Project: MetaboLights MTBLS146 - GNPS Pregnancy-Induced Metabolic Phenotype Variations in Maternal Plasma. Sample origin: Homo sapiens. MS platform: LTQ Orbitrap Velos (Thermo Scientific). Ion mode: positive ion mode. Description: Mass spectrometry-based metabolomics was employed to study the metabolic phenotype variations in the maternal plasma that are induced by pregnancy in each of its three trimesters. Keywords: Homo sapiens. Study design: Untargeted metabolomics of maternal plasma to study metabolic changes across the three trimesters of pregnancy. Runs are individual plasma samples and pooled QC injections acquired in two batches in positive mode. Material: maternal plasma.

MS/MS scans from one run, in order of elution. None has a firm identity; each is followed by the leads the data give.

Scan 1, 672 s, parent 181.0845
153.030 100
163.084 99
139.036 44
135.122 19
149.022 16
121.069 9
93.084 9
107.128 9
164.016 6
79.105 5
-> Ion formula probably C10H13O3+. A better scan would help confirm this. Some main peaks are unassigned, so the spectrum may be mixed.

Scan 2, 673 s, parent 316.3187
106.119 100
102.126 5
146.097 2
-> Ion formula probably C19H42NO2+. A better scan would help confirm this. Some main peaks are unassigned, so the spectrum may be mixed.

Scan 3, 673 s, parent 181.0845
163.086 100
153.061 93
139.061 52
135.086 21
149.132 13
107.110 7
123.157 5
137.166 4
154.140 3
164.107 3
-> Ion formula probably C10H13O3+. A better scan would help confirm this. Some main peaks are unassigned, so the spectrum may be mixed.

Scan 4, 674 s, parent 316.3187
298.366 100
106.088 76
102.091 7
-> Ion formula probably C19H42NO2+. A better scan would help confirm this. Some main peaks are unassigned, so the spectrum may be mixed.

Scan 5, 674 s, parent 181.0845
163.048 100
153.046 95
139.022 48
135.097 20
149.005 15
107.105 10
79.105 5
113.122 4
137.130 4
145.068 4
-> Ion formula probably C10H13O3+. A better scan would help confirm this. Some main peaks are unassigned, so the spectrum may be mixed.

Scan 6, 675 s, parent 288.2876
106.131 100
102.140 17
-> Ion formula probably C17H38NO2+. A better scan would help confirm this. Some main peaks are unassigned, so the spectrum may be mixed.

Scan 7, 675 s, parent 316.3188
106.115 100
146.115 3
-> Ion formula probably C19H42NO2+. A better scan would help confirm this. Some main peaks are unassigned, so the spectrum may be mixed.

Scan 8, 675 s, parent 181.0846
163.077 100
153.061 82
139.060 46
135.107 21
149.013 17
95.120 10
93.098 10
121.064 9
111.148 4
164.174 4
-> Ion formula probably C10H13O3+. A better scan would help confirm this. Some main peaks are unassigned, so the spectrum may be mixed.

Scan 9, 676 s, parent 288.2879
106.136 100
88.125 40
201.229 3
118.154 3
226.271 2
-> Ion formula probably C17H38NO2+. A better scan would help confirm this. Some main peaks are unassigned, so the spectrum may be mixed.

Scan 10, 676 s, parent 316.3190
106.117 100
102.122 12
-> Ion formula probably C19H42NO2+. A better scan would help confirm this. Some main peaks are unassigned, so the spectrum may be mixed.

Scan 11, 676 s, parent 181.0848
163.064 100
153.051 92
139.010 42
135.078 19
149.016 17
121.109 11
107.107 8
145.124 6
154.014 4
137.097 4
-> Ion formula probably C10H13O3+. A better scan would help confirm this. Some main peaks are unassigned, so the spectrum may be mixed.

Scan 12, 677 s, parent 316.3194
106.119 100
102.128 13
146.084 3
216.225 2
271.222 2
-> Ion formula probably C19H42NO2+. A better scan would help confirm this. Some main peaks are unassigned, so the spectrum may be mixed.

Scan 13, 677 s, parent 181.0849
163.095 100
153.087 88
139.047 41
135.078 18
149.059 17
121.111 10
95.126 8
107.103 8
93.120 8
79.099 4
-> Ion formula probably C10H13O3+. A better scan would help confirm this. Some main peaks are unassigned, so the spectrum may be mixed.

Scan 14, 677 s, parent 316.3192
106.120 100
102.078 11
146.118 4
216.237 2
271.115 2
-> Ion formula probably C19H42NO2+. A better scan would help confirm this. Some main peaks are unassigned, so the spectrum may be mixed.

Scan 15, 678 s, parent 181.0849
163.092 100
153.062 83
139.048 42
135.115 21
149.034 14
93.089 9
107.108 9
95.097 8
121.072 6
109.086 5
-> Ion formula probably C10H13O3+. A better scan would help confirm this. Some main peaks are unassigned, so the spectrum may be mixed.

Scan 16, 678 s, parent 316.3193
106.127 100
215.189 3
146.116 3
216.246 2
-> Ion formula probably C19H42NO2+. A better scan would help confirm this. Some main peaks are unassigned, so the spectrum may be mixed.

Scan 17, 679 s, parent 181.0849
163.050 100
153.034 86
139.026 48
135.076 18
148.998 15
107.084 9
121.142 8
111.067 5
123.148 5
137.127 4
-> Ion formula probably C10H13O3+. A better scan would help confirm this. Some main peaks are unassigned, so the spectrum may be mixed.

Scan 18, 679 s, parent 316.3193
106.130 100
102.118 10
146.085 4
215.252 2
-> Ion formula probably C19H42NO2+. A better scan would help confirm this. Some main peaks are unassigned, so the spectrum may be mixed.

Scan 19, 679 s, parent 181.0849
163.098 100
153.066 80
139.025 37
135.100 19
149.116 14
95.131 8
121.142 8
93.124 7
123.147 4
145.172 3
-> Ion formula probably C10H13O3+. A better scan would help confirm this. Some main peaks are unassigned, so the spectrum may be mixed.

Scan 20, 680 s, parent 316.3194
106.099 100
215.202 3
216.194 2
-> Ion formula probably C19H42NO2+. A better scan would help confirm this. Some main peaks are unassigned, so the spectrum may be mixed.

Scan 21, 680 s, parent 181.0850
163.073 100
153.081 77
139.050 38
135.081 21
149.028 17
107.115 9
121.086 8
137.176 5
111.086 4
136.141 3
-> Ion formula probably C10H13O3+. A better scan would help confirm this. Some main peaks are unassigned, so the spectrum may be mixed.

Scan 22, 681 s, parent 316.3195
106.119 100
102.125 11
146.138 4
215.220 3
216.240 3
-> Ion formula probably C19H42NO2+. A better scan would help confirm this. Some main peaks are unassigned, so the spectrum may be mixed.

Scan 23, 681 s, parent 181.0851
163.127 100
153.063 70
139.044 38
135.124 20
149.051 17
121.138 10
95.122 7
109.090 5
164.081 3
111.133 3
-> Ion formula probably C10H13O3+. A better scan would help confirm this. Some main peaks are unassigned, so the spectrum may be mixed.

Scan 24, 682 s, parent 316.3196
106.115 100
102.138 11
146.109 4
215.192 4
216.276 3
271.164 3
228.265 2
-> Ion formula probably C19H42NO2+. A better scan would help confirm this. Some main peaks are unassigned, so the spectrum may be mixed.

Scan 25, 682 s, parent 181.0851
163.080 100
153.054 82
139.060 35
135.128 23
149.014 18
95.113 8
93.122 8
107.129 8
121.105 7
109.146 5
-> Ion formula probably C10H13O3+. A better scan would help confirm this. Some main peaks are unassigned, so the spectrum may be mixed.

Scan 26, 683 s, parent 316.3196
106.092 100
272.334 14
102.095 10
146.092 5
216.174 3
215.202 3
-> Ion formula probably C19H42NO2+. A better scan would help confirm this. Some main peaks are unassigned, so the spectrum may be mixed.

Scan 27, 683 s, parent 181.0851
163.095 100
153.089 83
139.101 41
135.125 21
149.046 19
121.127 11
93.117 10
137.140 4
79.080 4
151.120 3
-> Ion formula probably C10H13O3+. A better scan would help confirm this. Some main peaks are unassigned, so the spectrum may be mixed.

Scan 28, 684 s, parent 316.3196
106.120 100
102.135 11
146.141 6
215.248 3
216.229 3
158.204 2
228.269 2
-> Ion formula probably C19H42NO2+. A better scan would help confirm this. Some main peaks are unassigned, so the spectrum may be mixed.

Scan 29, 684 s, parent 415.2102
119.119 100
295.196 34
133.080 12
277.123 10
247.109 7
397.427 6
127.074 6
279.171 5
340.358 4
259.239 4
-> Ion formula probably C22H32NaO6+. A better scan would help confirm this. Some main peaks are unassigned, so the spectrum may be mixed.

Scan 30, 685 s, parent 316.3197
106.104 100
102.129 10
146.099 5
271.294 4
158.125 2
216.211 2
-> Ion formula probably C19H42NO2+. A better scan would help confirm this. Some main peaks are unassigned, so the spectrum may be mixed.
